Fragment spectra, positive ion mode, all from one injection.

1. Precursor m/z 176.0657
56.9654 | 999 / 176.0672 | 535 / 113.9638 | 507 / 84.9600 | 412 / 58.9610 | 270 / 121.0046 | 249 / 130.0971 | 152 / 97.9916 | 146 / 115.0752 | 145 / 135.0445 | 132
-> Unassigned. Observed at 75.0 min.

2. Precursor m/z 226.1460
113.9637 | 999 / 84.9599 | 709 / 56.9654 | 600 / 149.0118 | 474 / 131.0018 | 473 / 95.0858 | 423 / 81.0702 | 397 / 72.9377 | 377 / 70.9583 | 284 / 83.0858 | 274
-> Low-mass fragments fit 95.0858 C7H11+, 83.0858 C6H11+, 81.0702 C6H9+. Observed at 75.0 min.

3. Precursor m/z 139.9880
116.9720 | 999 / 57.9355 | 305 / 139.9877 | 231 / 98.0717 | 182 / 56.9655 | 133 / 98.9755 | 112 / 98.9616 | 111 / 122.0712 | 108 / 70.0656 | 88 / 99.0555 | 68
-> No annotation. Observed at 75.0 min.

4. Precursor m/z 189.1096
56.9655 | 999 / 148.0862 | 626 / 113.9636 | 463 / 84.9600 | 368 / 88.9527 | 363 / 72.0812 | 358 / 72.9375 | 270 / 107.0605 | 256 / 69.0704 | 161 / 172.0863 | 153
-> Low-mass fragments fit 107.0605 C6H7N2+, 72.0812 C4H10N+. Observed at 75.0 min.

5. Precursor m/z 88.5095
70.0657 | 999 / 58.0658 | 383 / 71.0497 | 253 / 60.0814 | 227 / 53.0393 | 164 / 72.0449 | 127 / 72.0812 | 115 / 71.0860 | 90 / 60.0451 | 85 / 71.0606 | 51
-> No confident match or formula. Observed at 75.0 min.

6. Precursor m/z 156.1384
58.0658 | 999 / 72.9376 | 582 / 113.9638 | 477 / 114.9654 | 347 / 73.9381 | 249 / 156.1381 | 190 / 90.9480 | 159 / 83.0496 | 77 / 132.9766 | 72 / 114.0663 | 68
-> Likely Triacetonamine, CC1(C)CC(=O)CC(C)(C)N1 or a close isomer (C9H17NO, [M+H]+). Some main peaks are unassigned, so the spectrum may be mixed. Observed at 75.1 min.

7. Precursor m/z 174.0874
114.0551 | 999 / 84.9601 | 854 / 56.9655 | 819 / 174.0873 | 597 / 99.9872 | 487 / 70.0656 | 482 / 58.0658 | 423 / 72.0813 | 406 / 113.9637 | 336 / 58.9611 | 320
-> Ion formula probably C6H12N3O3+. The call may need more than this one scan. Observed at 75.1 min.

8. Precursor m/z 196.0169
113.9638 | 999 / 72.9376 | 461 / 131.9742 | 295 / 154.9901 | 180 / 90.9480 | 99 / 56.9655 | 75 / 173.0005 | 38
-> Likely inorganic or metal-containing ion. Observed at 75.1 min.

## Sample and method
MS platform: Q Exactive Plus
Run type: blank
Method: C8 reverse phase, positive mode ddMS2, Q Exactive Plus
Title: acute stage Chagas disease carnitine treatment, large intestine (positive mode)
